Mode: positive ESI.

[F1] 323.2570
{"mass_to_charge": [83.086,85.103,93.070,95.090,97.101,111.080,117.072,121.102,123.121,129.091,135.117,149.003,149.131,153.129,163.145,181.158,185.194,186.169,195.177,198.121,199.164,211.209,217.130,223.054,226.139,235.156,247.243,265.254,266.256,279.094,283.263,284.266,285.166,286.253,303.185,323.257], "ab": [3,1,2,2,3,1,1,1,1,1,1,1,2,2,2,3,1,1,2,1,2,1,1,2,2,1,5,9,1,1,9,3,1,1,5,100], "label": ["C6H11+","C6H13+","C7H9+","","C7H13+","C7H11O+","","C9H13+","","C7H13O2+","C10H15+","","","C10H17O+","","C12H21O+","","","","","","","","","","","C18H31+ loss of C2H4O3","C18H33O+ loss of C2H2O2","","","","","","","","C20H35O3+ (precursor)"]}
Annotation: Ion formula probably C20H35O3+. Estimated probability 0.52. Eluted at 6.3 min.
Candidates for C20H34O3 [M+H]+, with the chance of each: oxiren-2-yl (Z)-octadec-9-enoate, CCCCCCCCC=CCCCCCCCC(=O)OC1=CO1: 0.10 | 3-hexadec-13-enyloxolane-2,5-dione, CCC=CCCCCCCCCCCCCC1CC(=O)OC1=O: 0.05 | 3-[(E)-hexadec-1-enyl]oxolane-2,5-dione, CCCCCCCCCCCCCCC=CC1CC(=O)OC1=O: 0.05 | 3-hexadec-7-enyloxolane-2,5-dione, CCCCCCCCC=CCCCCCCC1CC(=O)OC1=O: 0.04 | 3-hexadec-12-enyloxolane-2,5-dione, CCCC=CCCCCCCCCCCCC1CC(=O)OC1=O: 0.04 | other: 0.72

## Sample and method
Organism or sample type: Homo sapiens
MS platform: impact
Method: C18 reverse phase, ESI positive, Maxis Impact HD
Clinical group: healthy
Material: feces
Time: day 6
Extract: ethanol-water (9:1)
Project: Malawi Legume Study
MassIVE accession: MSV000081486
